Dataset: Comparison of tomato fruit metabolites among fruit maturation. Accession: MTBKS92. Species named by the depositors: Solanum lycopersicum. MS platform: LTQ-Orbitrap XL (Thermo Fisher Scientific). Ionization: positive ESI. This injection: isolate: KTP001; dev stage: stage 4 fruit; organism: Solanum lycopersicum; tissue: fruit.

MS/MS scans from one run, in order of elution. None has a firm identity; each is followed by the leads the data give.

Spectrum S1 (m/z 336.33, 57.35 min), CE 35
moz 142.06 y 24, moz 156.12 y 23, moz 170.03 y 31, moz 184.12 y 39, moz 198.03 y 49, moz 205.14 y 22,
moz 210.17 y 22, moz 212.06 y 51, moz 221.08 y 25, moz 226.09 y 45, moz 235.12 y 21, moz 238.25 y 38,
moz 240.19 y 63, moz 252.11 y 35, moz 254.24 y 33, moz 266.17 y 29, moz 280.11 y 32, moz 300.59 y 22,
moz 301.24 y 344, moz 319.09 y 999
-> Tentative composition C22H42NO+. The call may need more than this one scan.

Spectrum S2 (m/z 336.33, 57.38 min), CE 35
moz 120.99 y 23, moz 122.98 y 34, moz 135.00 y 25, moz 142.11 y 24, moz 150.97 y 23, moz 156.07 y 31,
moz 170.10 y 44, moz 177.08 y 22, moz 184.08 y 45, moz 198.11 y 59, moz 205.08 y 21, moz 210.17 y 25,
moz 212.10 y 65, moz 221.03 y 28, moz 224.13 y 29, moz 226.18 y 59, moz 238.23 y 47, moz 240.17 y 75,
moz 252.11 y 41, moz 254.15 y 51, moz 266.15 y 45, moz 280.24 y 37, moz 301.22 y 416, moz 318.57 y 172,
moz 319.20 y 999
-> Tentative composition C22H42NO+. The call may need more than this one scan.

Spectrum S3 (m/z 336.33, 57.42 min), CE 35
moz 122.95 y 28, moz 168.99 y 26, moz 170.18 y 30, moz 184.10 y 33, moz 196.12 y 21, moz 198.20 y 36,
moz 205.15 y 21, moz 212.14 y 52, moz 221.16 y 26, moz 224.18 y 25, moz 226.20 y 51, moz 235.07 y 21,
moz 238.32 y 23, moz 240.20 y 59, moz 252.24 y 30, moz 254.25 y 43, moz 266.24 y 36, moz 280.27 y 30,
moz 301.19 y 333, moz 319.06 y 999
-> Tentative composition C22H42NO+. The call may need more than this one scan.

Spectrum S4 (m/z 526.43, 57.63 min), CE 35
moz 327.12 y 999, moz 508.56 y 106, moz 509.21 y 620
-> Tentative composition C27H60NO8+. The call may need more than this one scan.

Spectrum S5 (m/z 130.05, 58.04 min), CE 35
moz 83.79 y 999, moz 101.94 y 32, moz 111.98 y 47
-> Tentative composition C5H8NO3+. The call may need more than this one scan.

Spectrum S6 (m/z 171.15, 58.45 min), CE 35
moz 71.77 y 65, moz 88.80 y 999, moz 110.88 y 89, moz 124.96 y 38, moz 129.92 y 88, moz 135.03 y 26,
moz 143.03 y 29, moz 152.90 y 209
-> Tentative composition C9H19N2O+. The call may need more than this one scan.

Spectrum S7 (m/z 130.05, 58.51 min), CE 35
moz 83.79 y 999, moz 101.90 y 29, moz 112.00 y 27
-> Tentative composition C5H8NO3+. The call may need more than this one scan.

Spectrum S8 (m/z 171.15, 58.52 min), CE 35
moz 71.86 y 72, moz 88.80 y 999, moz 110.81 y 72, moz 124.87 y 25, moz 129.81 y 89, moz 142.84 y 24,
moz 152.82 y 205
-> Tentative composition C9H19N2O+. The call may need more than this one scan.

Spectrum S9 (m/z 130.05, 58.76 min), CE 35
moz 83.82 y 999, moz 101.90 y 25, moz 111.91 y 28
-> Tentative composition C5H8NO3+. The call may need more than this one scan.

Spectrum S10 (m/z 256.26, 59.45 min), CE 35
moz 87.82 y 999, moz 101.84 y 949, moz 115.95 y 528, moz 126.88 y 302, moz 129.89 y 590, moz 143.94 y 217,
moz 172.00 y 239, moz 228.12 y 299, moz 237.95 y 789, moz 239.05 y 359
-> Tentative composition C16H34NO+. The call may need more than this one scan.

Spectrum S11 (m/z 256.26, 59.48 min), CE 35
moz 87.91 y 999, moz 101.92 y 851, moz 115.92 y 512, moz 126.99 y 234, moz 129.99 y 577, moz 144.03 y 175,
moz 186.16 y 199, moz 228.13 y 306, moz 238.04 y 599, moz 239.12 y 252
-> Tentative composition C16H34NO+. The call may need more than this one scan.

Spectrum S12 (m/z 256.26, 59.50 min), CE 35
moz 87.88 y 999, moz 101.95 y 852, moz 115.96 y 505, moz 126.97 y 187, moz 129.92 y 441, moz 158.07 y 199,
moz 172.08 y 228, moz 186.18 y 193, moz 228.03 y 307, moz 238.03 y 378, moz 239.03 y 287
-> Tentative composition C16H34NO+. The call may need more than this one scan.

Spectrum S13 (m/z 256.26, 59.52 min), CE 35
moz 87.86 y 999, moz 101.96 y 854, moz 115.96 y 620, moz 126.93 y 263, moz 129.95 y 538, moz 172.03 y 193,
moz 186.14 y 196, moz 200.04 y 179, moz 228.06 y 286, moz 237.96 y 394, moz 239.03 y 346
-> Tentative composition C16H34NO+. The call may need more than this one scan.

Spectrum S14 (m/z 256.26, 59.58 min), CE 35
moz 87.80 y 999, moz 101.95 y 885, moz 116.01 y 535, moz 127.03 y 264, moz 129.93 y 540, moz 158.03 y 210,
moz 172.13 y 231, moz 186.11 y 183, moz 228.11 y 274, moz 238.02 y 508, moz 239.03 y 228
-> Tentative composition C16H34NO+. The call may need more than this one scan.

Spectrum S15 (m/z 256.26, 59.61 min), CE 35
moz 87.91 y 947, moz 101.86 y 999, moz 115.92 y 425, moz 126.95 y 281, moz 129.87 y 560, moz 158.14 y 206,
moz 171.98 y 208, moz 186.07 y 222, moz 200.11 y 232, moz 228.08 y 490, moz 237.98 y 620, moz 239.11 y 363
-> Tentative composition C16H34NO+. The call may need more than this one scan.

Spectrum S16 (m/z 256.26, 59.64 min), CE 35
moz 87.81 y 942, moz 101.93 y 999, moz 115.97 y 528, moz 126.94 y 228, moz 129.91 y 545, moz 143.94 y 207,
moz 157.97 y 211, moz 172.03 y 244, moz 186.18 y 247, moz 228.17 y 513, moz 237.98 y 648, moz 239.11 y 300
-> Tentative composition C16H34NO+. The call may need more than this one scan.
